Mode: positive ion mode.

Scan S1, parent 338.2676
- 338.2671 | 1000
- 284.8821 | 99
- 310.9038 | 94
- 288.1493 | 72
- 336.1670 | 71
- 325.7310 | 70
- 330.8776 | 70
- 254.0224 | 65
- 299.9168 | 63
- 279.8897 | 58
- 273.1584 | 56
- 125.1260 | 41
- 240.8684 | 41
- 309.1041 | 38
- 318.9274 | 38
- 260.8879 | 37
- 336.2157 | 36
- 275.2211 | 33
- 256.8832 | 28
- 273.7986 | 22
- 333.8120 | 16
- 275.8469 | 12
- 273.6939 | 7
Tentative composition C18H37NNaO3+. Another ion of the same compound would help confirm this. Elutes at 4.8 min.

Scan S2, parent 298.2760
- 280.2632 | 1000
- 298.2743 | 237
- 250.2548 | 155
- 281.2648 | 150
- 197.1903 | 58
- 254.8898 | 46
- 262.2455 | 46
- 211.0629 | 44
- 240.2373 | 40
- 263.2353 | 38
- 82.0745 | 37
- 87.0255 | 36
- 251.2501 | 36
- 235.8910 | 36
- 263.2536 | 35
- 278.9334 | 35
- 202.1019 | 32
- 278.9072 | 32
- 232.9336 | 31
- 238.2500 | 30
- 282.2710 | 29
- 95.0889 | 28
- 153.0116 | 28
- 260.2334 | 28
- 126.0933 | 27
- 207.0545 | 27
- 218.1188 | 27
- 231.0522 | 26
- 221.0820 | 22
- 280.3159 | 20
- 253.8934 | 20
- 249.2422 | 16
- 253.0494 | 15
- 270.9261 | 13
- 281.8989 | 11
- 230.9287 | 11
C18H36NO2+; most likely C18H35NO2 as [M+H]+. No structure assigned. A better scan would help confirm this. Confidence 0.81. Elutes at 4.8 min.
Fragment ions: m/z 197.1903 C13H25O+; m/z 250.2548 C17H32N+; m/z 280.2632 C18H34NO+; m/z 298.2743 C18H36NO2+ precursor

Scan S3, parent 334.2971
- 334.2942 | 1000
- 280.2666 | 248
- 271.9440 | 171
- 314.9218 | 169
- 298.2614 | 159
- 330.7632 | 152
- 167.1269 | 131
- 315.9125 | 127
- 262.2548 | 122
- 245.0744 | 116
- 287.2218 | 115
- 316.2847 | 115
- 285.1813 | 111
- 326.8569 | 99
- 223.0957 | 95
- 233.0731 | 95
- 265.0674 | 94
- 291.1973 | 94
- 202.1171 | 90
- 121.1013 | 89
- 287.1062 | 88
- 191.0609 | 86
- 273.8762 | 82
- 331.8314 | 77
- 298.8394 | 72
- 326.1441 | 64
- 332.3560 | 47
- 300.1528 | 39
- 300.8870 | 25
Tentative composition C18H40NO4+. A better scan would help confirm this. Elutes at 4.8 min.

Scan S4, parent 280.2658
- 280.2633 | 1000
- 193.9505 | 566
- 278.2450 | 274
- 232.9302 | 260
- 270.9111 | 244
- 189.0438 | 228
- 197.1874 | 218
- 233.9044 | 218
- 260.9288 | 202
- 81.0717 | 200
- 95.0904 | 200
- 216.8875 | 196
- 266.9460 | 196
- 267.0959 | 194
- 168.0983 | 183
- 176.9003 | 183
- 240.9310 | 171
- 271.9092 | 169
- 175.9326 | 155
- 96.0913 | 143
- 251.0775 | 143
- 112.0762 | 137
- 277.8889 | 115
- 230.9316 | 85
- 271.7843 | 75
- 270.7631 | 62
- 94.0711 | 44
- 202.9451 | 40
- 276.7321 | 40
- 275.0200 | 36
Tentative composition C18H34NO+. A better scan would help confirm this. Some main peaks are unassigned, so the spectrum may be mixed. Elutes at 4.9 min.

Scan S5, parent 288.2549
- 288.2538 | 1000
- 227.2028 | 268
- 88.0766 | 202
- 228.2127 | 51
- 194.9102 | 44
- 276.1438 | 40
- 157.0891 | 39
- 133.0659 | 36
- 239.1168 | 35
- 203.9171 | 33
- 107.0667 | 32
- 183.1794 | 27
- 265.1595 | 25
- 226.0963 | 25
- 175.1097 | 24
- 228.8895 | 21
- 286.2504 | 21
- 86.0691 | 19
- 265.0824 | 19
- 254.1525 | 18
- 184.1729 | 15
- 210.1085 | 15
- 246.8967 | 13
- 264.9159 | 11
Tentatively Lauryl diethanolamide, CCCCCCCCCCCC(=O)N(CCO)CCO or a related isomer (C16H33NO3, [M+H]+). Confidence 0.60. Elutes at 4.9 min.
Possible structures for C16H33NO3 [M+H]+ (probability): Lauryl diethanolamide, CCCCCCCCCCCC(=O)N(CCO)CCO (0.39); 2-(2-hydroxyethylamino)ethyl dodecanoate, CCCCCCCCCCCC(=O)OCCNCCO (0.08); not listed (0.53)
Fragment ions: m/z 88.0766 C4H10NO+; m/z 227.2028 C14H27O2+; m/z 288.2538 C16H34NO3+ precursor

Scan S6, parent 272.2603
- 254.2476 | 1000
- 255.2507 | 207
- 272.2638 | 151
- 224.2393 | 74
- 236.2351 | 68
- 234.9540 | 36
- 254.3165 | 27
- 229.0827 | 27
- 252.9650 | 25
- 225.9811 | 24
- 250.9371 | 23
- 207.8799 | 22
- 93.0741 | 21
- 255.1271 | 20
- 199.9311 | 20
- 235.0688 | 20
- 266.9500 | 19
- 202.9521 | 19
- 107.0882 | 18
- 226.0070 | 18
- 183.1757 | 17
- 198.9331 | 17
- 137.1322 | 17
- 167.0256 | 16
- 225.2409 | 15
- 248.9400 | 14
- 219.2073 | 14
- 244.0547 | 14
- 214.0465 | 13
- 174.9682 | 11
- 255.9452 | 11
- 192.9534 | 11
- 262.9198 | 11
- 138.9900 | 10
Composition C16H34NO2+; not identified further. A better scan would help confirm this. Confidence 0.94. Elutes at 4.9 min.
Fragment ions: m/z 224.2393 C15H30N+; m/z 236.2351 C16H30N+; m/z 254.2476 C16H32NO+

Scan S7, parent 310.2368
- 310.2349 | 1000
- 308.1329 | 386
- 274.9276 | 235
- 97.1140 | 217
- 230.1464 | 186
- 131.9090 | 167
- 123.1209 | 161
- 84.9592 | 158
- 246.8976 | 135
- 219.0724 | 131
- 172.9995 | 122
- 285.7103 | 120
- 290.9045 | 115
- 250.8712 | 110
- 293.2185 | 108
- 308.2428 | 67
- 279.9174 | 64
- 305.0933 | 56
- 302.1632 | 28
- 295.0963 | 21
Tentative composition C16H33NNaO3+. Another ion of the same compound would help confirm this. Some main peaks are unassigned, so the spectrum may be mixed. Elutes at 5.0 min.

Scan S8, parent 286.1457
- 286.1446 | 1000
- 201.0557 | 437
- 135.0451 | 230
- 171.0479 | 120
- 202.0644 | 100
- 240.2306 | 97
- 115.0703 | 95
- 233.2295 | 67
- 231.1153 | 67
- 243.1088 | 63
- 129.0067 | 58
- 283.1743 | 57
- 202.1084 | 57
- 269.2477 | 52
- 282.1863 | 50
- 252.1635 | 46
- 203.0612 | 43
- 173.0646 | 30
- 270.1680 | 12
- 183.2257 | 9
Tentatively Piperine, O=C(C=CC=Cc1ccc2c(c1)OCO2)N1CCCCC1 or a related isomer (C17H19NO3, [M+H]+). Elutes at 5.0 min.

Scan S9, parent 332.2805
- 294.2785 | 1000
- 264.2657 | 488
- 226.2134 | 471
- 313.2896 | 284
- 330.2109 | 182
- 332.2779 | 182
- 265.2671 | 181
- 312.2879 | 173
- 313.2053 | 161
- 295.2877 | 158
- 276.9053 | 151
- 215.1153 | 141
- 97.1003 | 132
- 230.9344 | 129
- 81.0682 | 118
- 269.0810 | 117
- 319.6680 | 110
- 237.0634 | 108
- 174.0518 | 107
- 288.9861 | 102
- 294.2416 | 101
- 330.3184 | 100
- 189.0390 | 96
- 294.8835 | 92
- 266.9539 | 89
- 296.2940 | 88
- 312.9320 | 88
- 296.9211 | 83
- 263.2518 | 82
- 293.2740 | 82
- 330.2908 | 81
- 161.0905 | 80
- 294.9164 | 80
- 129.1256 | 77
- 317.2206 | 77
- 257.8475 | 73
Small ions: 97.1003 C7H13+. Formula: undetermined. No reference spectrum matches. Elutes at 5.0 min.

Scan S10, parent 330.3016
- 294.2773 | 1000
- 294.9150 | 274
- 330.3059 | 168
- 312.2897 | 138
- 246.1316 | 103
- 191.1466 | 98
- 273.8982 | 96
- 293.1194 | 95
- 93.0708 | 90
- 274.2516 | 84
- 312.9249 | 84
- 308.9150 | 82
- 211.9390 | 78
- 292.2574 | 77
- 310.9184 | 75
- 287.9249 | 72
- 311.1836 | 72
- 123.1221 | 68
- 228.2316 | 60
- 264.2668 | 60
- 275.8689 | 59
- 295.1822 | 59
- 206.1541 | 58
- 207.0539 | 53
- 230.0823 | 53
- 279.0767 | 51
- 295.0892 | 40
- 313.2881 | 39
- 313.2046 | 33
Tentative composition C19H40NO3+. Confidence 0.80. Elutes at 5.0 min.
Fragment ions: m/z 93.0708 C7H9+; m/z 228.2316 C14H30NO+; m/z 264.2668 C18H34N+; m/z 294.2773 C19H36NO+; m/z 312.2897 C19H38NO2+

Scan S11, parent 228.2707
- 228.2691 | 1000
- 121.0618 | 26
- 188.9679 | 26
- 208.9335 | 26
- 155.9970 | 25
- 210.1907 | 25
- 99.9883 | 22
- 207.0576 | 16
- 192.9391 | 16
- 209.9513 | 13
Tentative composition C15H34N+. A better scan would help confirm this. Elutes at 5.1 min.

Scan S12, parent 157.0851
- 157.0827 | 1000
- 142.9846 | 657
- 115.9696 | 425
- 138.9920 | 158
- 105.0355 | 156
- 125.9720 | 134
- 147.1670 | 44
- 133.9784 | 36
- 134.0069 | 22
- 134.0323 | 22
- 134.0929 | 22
Likely inorganic or metal-containing ion. A better scan would help confirm this. Confidence 0.66. Elutes at 5.2 min.

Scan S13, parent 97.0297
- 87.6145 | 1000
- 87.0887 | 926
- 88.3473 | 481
Tentative composition C5H5O2+. A better scan would help confirm this. Elutes at 5.2 min.

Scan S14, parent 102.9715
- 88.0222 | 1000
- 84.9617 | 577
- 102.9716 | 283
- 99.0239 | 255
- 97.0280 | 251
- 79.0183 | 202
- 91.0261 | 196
Likely inorganic or metal-containing ion. A better scan would help confirm this. Confidence 0.77. Elutes at 5.2 min.

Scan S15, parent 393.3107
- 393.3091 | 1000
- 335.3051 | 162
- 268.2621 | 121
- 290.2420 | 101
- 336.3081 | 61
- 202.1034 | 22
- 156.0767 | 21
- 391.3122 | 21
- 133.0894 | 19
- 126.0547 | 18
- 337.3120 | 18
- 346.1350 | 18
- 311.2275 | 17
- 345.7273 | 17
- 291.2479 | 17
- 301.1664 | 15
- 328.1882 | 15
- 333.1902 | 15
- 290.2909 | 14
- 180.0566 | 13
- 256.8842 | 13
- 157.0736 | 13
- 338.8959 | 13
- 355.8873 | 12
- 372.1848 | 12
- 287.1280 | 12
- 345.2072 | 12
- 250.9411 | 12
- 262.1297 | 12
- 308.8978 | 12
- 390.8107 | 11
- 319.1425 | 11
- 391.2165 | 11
Tentative composition C21H42N2NaO3+. Confidence 0.51. Elutes at 5.3 min.
Possible structures for C21H42N2O3 [M+Na]+ (probability): Myristamidopropyl betaine, CCCCCCCCCCCCCC(=O)NCCC[N+](C)(C)CC(=O)[O-] (0.47); not listed (0.53)
Fragment ions: m/z 126.0547 C6H8NO2+; m/z 268.2621 C17H34NO+; m/z 311.2275 C15H32N2NaO3+; m/z 393.3091 C21H42N2NaO3+ precursor

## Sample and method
Sample origin: Homo sapiens
Mass spectrometer: maXis
Material: facial skin swab
Method: C18 reverse phase, ESI positive, maXis
Clinical group: healthy
Extract: ethanol-water 1:1
Study: Shiseido skin samples
Keywords: skin, beauty products
